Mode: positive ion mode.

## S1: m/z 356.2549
356.2539 ... 0.11 = C18H34N3O4+ (precursor)
296.1966 ... 0.05 = C15H26N3O3+ loss of C3H8O
285.2170 ... 0.06 = C15H29N2O3+ loss of C3H5NO
281.2222 ... 0.11 = C16H29N2O2+ loss of C2H5NO2
253.2275 ... 0.39 = C15H29N2O+
243.1705 ... 0.20 = C12H23N2O3+
225.1605 ... 0.03
197.1650 ... 0.06 = C11H21N2O+
188.1649 ... 0.02
186.1492 ... 0.03
169.0974 ... 0.03
146.1176 ... 0.02
141.1024 ... 0.05 = C7H13N2O+
140.1435 ... 1.00 = C9H18N+
126.1278 ... 0.02
98.0965 ... 0.03
86.0966 ... 0.04 = C5H12N+
84.0810 ... 0.04 = C5H10N+
Assignment: Tentative composition C18H34N3O4+. Eluted at 3.2 min.

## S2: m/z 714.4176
714.4175 ... 1.00 = C38H61NNaO10+ (precursor)
582.3752 ... 0.50 = C33H53NNaO6+
564.3642 ... 0.05
546.3538 ... 0.01
522.3377 ... 0.02
520.3746 ... 0.10 = C32H51NNaO3+
504.3303 ... 0.02
502.3634 ... 0.07
484.3507 ... 0.01
442.3341 ... 0.01
424.3222 ... 0.01
171.1166 ... 0.01
159.0802 ... 0.01
145.1009 ... 0.01
143.0853 ... 0.01
131.0851 ... 0.01
95.0852 ... 0.01
81.0697 ... 0.01
Assignment: Tentative composition C38H61NNaO10+. Eluted at 3.5 min.

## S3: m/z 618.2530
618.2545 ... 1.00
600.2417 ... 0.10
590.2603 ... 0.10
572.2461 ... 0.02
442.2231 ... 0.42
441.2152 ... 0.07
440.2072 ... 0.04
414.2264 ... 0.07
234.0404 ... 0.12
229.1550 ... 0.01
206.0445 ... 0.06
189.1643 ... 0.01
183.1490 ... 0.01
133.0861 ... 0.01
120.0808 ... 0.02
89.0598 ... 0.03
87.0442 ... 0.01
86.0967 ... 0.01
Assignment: Neutral losses: H2O to 600.2417, CO to 590.2603, C6H8O6 to 442.2231. Fragments with one fitting formula: 89.0598 C4H9O2+. Candidate ion formulas, none certain: C35H40NO7S+, score 0.20. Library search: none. Eluted at 3.3 min.

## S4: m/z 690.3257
577.2776 ... 0.29
558.4115 ... 1.00
540.4011 ... 0.16
460.2347 ... 0.32
430.2088 ... 0.19 = C21H28N5O5+
373.1874 ... 0.81
341.1613 ... 0.15
318.1450 ... 0.30
284.1390 ... 0.59 = C16H18N3O2+
276.1339 ... 0.24 = C14H18N3O3+
261.1228 ... 0.29 = C14H17N2O3+
259.1079 ... 0.34 = C14H15N2O3+
256.1444 ... 0.73 = C15H18N3O+
159.0918 ... 0.39 = C10H11N2+
155.0815 ... 0.34 = C7H11N2O2+
127.0866 ... 0.35 = C6H11N2O+
125.0710 ... 0.29 = C6H9N2O+
120.0808 ... 0.80 = C8H10N+
Assignment: Likely formula C35H43N7O8 ([M+H]+, ion C35H44N7O8+). Class: Polypeptides. Eluted at 3.4 min.
Possible structures for C35H43N7O8 [M+H]+ (probability): 16% CC(=O)NC(C)C(=O)NC(Cc1ccccc1)C(=O)NCC(=O)N1CCCC1C(=O)NC(Cc1c[nH]c2ccccc12)C(=O)NC(C)C(=O)O (in silico); 84% other

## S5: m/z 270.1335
270.1337 ... 0.76 = C13H20NO5+ (precursor)
252.1233 ... 0.22 = C13H18NO4+ loss of H2O
214.0712 ... 0.16 = C9H12NO5+ loss of C4H8
196.0606 ... 0.92 = C9H10NO4+ loss of C4H10O
178.0501 ... 1.00
168.0657 ... 0.27 = C8H10NO3+
154.0500 ... 0.15 = C7H8NO3+
152.0708 ... 0.11 = C8H10NO2+
152.0345 ... 0.10 = C7H6NO3+
150.0552 ... 0.72 = C8H8NO2+
135.0441 ... 0.15 = C8H7O2+
134.0602 ... 0.51 = C8H8NO+
132.0445 ... 0.27 = C8H6NO+
122.0602 ... 0.12 = C7H8NO+
107.0493 ... 0.24 = C7H7O+
106.0653 ... 0.75 = C7H8N+
104.0496 ... 0.16 = C7H6N+
79.0545 ... 0.43 = C6H7+
Assignment: Likely formula C13H19NO5 ([M+H]+, ion C13H20NO5+). Eluted at 3.2 min.

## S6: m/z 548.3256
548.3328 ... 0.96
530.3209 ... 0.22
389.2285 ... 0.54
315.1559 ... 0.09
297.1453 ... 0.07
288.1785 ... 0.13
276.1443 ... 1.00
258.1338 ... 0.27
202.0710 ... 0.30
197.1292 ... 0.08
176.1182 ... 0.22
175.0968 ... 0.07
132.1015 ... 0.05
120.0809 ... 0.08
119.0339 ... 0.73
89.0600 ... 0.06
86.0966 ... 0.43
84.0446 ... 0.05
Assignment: Fragments with one fitting formula: 120.0809 C8H10N+, 89.0600 C4H9O2+, 86.0966 C5H12N+, 84.0446 C4H6NO+. No confident formula. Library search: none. Eluted at 3.3 min.

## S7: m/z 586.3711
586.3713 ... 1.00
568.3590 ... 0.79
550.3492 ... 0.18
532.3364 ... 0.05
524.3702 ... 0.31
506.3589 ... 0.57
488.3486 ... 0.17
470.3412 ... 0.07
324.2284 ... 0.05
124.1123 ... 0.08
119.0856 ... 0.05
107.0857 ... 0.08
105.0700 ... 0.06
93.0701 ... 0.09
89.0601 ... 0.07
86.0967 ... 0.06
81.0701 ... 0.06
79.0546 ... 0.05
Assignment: Neutral losses: H2O to 568.3590, 2 H2O to 550.3492. Fragments with one fitting formula: 124.1123 C8H14N+, 119.0856 C9H11+, 107.0857 C8H11+, 105.0700 C8H9+, 93.0701 C7H9+, 89.0601 C4H9O2+, 86.0967 C5H12N+, 81.0701 C6H9+, 79.0546 C6H7+. Candidate ion formulas, none certain: C27H57NO10P+, score 0.41; C32H53NNaO7+, score 0.35; C29H52N3O9+, score 0.23. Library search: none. Eluted at 3.1 min.

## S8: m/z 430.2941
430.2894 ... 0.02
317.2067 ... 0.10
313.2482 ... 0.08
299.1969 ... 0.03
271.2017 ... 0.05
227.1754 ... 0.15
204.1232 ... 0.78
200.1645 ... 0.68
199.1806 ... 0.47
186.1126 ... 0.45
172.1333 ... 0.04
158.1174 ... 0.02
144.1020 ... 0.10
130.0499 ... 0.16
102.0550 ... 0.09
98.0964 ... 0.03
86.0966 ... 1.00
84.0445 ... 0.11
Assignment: Fragments with one fitting formula: 130.0499 C5H8NO3+, 102.0550 C4H8NO2+, 86.0966 C5H12N+, 84.0445 C4H6NO+. No confident formula. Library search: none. Eluted at 3.3 min.

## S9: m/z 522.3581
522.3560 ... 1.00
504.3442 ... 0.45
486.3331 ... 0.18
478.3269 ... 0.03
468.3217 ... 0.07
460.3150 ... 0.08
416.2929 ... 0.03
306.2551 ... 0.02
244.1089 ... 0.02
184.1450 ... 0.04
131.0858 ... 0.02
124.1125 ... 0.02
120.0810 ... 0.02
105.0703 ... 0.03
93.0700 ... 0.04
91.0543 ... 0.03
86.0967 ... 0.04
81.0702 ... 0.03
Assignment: Candidate ion formulas, none certain: C26H53NO7P+, score 0.54. The first would be C26H52NO7P as [M+H]+. If C26H53NO7P+: fragments: 504.3442 C26H51NO6P+, 486.3331 C26H49NO5P+, 416.2929 C22H43NO4P+, 244.1089 C11H19NO3P+, 131.0858 C10H11+, 124.1125 C8H14N+, 120.0810 C8H10N+, 105.0703 C8H9+, 93.0700 C7H9+, 91.0543 C7H7+, 86.0967 C5H12N+, 81.0702 C6H9+. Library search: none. Eluted at 3.3 min.

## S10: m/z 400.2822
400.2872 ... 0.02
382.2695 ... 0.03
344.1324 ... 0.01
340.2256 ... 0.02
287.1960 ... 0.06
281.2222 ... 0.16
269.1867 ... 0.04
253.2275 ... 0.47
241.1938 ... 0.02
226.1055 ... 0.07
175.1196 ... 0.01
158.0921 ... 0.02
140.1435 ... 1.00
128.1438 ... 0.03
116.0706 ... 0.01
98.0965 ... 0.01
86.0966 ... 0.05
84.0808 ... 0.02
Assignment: Fragments with one fitting formula: 140.1435 C9H18N+. Candidate ion formulas, none certain: C20H38N3O5+, score 0.49. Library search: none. Eluted at 3.1 min.

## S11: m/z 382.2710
382.2678 ... 0.13 = C20H36N3O4+ (precursor)
338.2051 ... 0.40
322.1407 ... 0.06
281.1827 ... 0.20
269.1858 ... 1.00 = C14H25N2O3+
267.2064 ... 0.22 = C15H27N2O2+
239.2119 ... 0.57 = C14H27N2O+
237.1603 ... 0.12 = C13H21N2O2+
215.1279 ... 0.11 = C11H19O4+
211.1443 ... 0.58 = C11H19N2O2+
183.1493 ... 0.65 = C10H19N2O+
172.1333 ... 0.81 = C9H18NO2+
152.0711 ... 0.07 = C8H10NO2+
140.1434 ... 0.42 = C9H18N+
126.1278 ... 0.41 = C8H16N+
126.0553 ... 0.08 = C6H8NO2+
98.0600 ... 0.10 = C5H8NO+
86.0966 ... 0.30 = C5H12N+
Assignment: Likely formula C20H35N3O4 ([M+H]+, ion C20H36N3O4+). Class: Carboxylic acids and derivatives. This scan alone may not settle the call. Eluted at 3.2 min.
Possible structures for C20H35N3O4 [M+H]+ (probability): 14% CCC(C)C(NC(=O)C(N)CC1CCCCC1)C(=O)N1CCCC1C(=O)O; 86% other

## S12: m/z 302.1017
302.1016 ... 0.35 = C16H16NO5+ (precursor)
285.0751 ... 0.07 = C16H13O5+ loss of NH3
284.0912 ... 0.44 = C16H14NO4+ loss of H2O
267.0648 ... 0.31 = C16H11O4+ loss of H2O + NH3
257.0806 ... 0.03
249.0544 ... 0.04
243.0649 ... 0.54 = C14H11O4+ loss of C2H5NO
241.0859 ... 0.03
239.0702 ... 1.00 = C15H11O3+ loss of CH5NO2
225.0547 ... 0.81 = C14H9O3+ loss of C2H7NO2
223.0756 ... 0.04 = C15H11O2+ loss of CH5NO3
221.0599 ... 0.05 = C15H9O2+ loss of CH7NO3
215.0702 ... 0.24 = C13H11O3+ loss of C3H5NO2
211.0754 ... 0.07 = C14H11O2+ loss of C2H5NO3
201.0545 ... 0.14 = C12H9O3+
199.0752 ... 0.04 = C13H11O2+
197.0596 ... 0.16 = C13H9O2+
173.0597 ... 0.03
Assignment: Tentatively Nanaomycin C, CC1OC(CC(N)=O)CC2=C1C(=O)c1c(O)cccc1C2=O or a related isomer (C16H15NO5, [M+H]+). Eluted at 3.4 min.
Possible structures for C16H15NO5 [M+H]+ (probability): 25% Nanaomycin C, CC1OC(CC(N)=O)CC2=C1C(=O)c1c(O)cccc1C2=O; 75% other

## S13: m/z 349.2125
349.2101 ... 0.08 = C19H29N2O4+ (precursor)
190.1226 ... 0.06 = C12H16NO+
186.1491 ... 1.00 = C10H20NO2+
178.1592 ... 0.19 = C12H20N+
158.1547 ... 0.01
140.1435 ... 0.21 = C9H18N+
136.1122 ... 0.03
136.0759 ... 0.10 = C8H10NO+
130.0863 ... 0.03
120.0809 ... 0.01
88.0394 ... 0.02
86.0967 ... 0.07 = C5H12N+
Assignment: Tentative composition C19H29N2O4+. Eluted at 3.1 min.

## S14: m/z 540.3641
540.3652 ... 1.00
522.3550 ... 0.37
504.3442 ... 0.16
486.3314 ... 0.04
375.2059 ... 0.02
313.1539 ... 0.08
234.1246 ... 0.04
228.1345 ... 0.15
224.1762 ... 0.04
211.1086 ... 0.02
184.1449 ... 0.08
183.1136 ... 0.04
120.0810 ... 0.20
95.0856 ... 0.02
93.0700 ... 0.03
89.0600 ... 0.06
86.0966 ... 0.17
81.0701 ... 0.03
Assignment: Neutral losses: H2O to 522.3550, 2 H2O to 504.3442, 3 H2O to 486.3314. Candidate ion formulas, none certain: C28H50N3O7+, score 0.81. The first would be C28H49N3O7 as [M+H]+. If C28H50N3O7+: fragment formulas: 522.3550 C28H48N3O6+, 504.3442 C28H46N3O5+, 486.3314 C28H44N3O4+, 234.1246 C12H16N3O2+, 228.1345 C10H18N3O3+, 224.1762 C12H22N3O+, 211.1086 C10H15N2O3+, 184.1449 C9H18N3O+, 183.1136 C9H15N2O2+, 120.0810 C8H10N+, 95.0856 C7H11+, 93.0700 C7H9+, 86.0966 C5H12N+, 81.0701 C6H9+. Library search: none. Eluted at 3.1 min.

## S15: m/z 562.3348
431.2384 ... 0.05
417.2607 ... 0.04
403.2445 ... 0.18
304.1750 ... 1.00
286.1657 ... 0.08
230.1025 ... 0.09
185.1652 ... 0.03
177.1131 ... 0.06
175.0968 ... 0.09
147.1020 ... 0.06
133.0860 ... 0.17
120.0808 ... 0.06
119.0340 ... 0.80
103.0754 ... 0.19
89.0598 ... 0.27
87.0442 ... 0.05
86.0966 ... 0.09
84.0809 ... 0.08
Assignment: Fragments with one fitting formula: 147.1020 C7H15O3+, 120.0808 C8H10N+, 89.0598 C4H9O2+, 87.0442 C4H7O2+, 86.0966 C5H12N+, 84.0809 C5H10N+. Candidate ion formulas, none certain: C24H53NO11P+, score 0.12. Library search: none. Eluted at 3.2 min.

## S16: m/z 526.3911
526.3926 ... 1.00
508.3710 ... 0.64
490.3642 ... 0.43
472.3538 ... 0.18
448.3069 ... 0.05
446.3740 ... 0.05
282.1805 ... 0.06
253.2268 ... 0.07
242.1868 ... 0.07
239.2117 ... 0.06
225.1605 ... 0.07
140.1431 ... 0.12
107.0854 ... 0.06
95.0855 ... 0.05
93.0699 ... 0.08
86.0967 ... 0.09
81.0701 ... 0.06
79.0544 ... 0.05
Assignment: Fragments with one fitting formula: 140.1431 C9H18N+, 107.0854 C8H11+, 95.0855 C7H11+, 93.0699 C7H9+, 86.0967 C5H12N+, 81.0701 C6H9+, 79.0544 C6H7+. No confident formula. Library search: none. Eluted at 3.5 min.

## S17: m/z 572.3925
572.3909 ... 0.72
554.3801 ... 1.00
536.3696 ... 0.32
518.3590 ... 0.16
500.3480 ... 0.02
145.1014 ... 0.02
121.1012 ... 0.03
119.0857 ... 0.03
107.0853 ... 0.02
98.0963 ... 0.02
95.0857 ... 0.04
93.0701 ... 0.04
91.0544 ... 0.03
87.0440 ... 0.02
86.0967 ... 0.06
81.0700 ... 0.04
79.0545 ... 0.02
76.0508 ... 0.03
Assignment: Neutral losses: H2O to 554.3801, 2 H2O to 536.3696, 3 H2O to 518.3590. Candidate ion formulas, none certain: C27H59NO9P+, score 0.67; C29H54N3O8+, score 0.21; C32H55NNaO6+, score 0.09. The first would be C27H58NO9P as [M+H]+. If C27H59NO9P+: main product ions: 554.3801 C27H57NO8P+, 536.3696 C27H55NO7P+, 518.3590 C27H53NO6P+, 93.0701 C7H9+, 86.0967 C5H12N+. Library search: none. Eluted at 3.3 min.

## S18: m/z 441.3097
366.2758 ... 0.04
352.2603 ... 0.05 = C19H34N3O3+ loss of C3H7NO2
281.2220 ... 0.13 = C16H29N2O2+
271.2016 ... 0.36 = C14H27N2O3+
267.2061 ... 0.26 = C15H27N2O2+
253.2275 ... 0.28 = C15H29N2O+
253.1911 ... 0.10 = C14H25N2O2+
239.2120 ... 0.61 = C14H27N2O+
239.1768 ... 0.09 = C13H23N2O2+
225.1964 ... 0.20 = C13H25N2O+
211.1810 ... 0.19 = C12H23N2O+
203.1393 ... 0.06 = C9H19N2O3+
174.1483 ... 0.04 = C9H20NO2+
140.1434 ... 1.00 = C9H18N+
126.1279 ... 0.51 = C8H16N+
98.0967 ... 0.11 = C6H12N+
86.0965 ... 0.07 = C5H12N+
84.0808 ... 0.05 = C5H10N+
Assignment: Tentative composition C22H41N4O5+. This scan alone may not settle the call. Eluted at 3.1 min.

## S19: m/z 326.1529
326.1537 ... 0.95 = C15H24N3O3S+ (precursor)
294.2177 ... 0.02
284.1425 ... 0.36 = C13H22N3O2S+ loss of C2H2O
284.1105 ... 0.02
280.1480 ... 0.07 = C14H22N3OS+ loss of CH2O2
238.1377 ... 0.02
197.1108 ... 0.96 = C10H17N2S+
195.1383 ... 0.02
195.0951 ... 0.87 = C10H15N2S+
163.1232 ... 1.00 = C10H15N2+
161.1075 ... 0.05 = C10H13N2+
139.0870 ... 0.05 = C7H11N2O+
130.0500 ... 0.26 = C5H8NO3+
112.0392 ... 0.09 = C5H6NO2+
91.0545 ... 0.02
88.0395 ... 0.33 = C3H6NO2+
86.0966 ... 0.02
84.0446 ... 0.06 = C4H6NO+
Assignment: Tentative composition C15H24N3O3S+. Eluted at 3.1 min.

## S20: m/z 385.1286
385.1284 ... 0.22 = C21H21O7+ (precursor)
367.1179 ... 0.57 = C21H19O6+ loss of H2O
349.1075 ... 0.16 = C21H17O5+ loss of 2 H2O
313.0701 ... 0.60 = C17H13O6+ loss of C4H8O
301.0701 ... 0.03
297.1101 ... 0.02
295.0594 ... 0.05 = C17H11O5+ loss of C4H10O2
283.0603 ... 0.02
269.0811 ... 0.02
259.0598 ... 0.09 = C14H11O5+
243.0286 ... 0.09 = C13H7O5+
241.0499 ... 0.04
229.0497 ... 0.20 = C13H9O4+
224.0925 ... 0.02
217.0498 ... 1.00 = C12H9O4+
215.0699 ... 0.02
189.0546 ... 0.18 = C11H9O3+
86.0965 ... 0.02
Assignment: Likely formula C21H20O7 ([M+H]+, ion C21H21O7+). Eluted at 3.3 min.

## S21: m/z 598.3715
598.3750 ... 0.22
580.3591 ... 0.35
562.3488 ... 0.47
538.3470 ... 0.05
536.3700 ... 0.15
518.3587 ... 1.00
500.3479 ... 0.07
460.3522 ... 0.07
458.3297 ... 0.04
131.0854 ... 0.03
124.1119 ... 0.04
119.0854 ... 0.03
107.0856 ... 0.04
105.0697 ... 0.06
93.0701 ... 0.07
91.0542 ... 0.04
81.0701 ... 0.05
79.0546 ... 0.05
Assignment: Neutral losses: H2O to 580.3591, 2 H2O to 562.3488. Fragments with one fitting formula: 105.0697 C8H9+, 93.0701 C7H9+. Candidate ion formulas, none certain: C30H52N3O9+, score 0.44. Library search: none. Eluted at 3.4 min.

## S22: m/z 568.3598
568.3603 ... 0.89 = C29H50N3O8+ (precursor)
550.3485 ... 1.00 = C29H48N3O7+ loss of H2O
532.3378 ... 0.20 = C29H46N3O6+ loss of 2 H2O
506.3581 ... 0.06 = C28H48N3O5+ loss of CH2O3
488.3486 ... 0.05 = C28H46N3O4+ loss of CH4O4
388.2987 ... 0.03
131.0855 ... 0.04
124.1122 ... 0.04
119.0860 ... 0.03
107.0856 ... 0.03
105.0699 ... 0.05 = C8H9+
93.0699 ... 0.05 = C7H9+
91.0545 ... 0.04
89.0599 ... 0.04
86.0966 ... 0.04
81.0699 ... 0.05 = C6H9+
79.0545 ... 0.05 = C6H7+
76.0509 ... 0.04
Assignment: Tentative composition C29H50N3O8+. Eluted at 3.3 min.

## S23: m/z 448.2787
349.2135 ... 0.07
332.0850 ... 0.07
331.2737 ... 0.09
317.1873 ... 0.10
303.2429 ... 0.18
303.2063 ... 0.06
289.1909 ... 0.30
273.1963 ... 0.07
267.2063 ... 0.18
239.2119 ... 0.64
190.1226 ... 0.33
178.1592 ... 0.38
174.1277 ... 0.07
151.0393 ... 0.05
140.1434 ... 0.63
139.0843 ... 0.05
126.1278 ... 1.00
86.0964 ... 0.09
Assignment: Fragments with one fitting formula: 174.1277 C12H16N+, 140.1434 C9H18N+, 126.1278 C8H16N+, 86.0964 C5H12N+. No confident formula. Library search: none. Eluted at 3.4 min.

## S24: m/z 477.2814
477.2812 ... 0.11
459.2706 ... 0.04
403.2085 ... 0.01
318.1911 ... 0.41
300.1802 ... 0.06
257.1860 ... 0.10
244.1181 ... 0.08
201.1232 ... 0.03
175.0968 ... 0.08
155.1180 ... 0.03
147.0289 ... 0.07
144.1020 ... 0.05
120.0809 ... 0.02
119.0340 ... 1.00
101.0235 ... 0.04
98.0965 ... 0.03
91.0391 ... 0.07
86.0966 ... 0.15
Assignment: Candidate ion formulas, none certain: C22H41N2O9+, score 0.65. The first would be C22H40N2O9 as [M+H]+. If C22H41N2O9+: main product ions: 318.1911 C15H28NO6+, 300.1802 C15H26NO5+, 257.1860 C13H25N2O3+, 244.1181 C11H18NO5+, 175.0968 C8H15O4+, 147.0289 C5H7O5+, 144.1020 C7H14NO2+, 119.0340 C4H7O4+, 101.0235 C4H5O3+, 91.0391 C3H7O3+, 86.0966 C5H12N+. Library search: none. Eluted at 3.2 min.

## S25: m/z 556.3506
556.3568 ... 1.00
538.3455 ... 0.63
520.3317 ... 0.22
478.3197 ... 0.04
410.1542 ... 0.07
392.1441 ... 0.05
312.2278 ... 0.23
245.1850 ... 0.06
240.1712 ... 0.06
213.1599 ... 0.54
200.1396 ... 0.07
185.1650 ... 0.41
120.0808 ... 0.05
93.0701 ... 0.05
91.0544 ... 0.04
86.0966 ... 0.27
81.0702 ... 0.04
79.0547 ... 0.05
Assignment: Neutral losses: 2 H2O to 520.3317. Fragments with one fitting formula: 120.0808 C8H10N+, 93.0701 C7H9+, 91.0544 C7H7+, 86.0966 C5H12N+, 81.0702 C6H9+, 79.0547 C6H7+. No confident formula. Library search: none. Eluted at 3.1 min.

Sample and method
Source: Amycolatopsis
Acquired on: Q-Exactive
Study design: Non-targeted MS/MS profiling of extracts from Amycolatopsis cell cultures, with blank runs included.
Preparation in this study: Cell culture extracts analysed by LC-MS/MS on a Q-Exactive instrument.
Method: Q-Exactive LC-MS/MS
Material: cell culture extract
Data set: Amycolatopsis Extracts
Tags: Amycolatopsis, LC-MS/MS, extracts
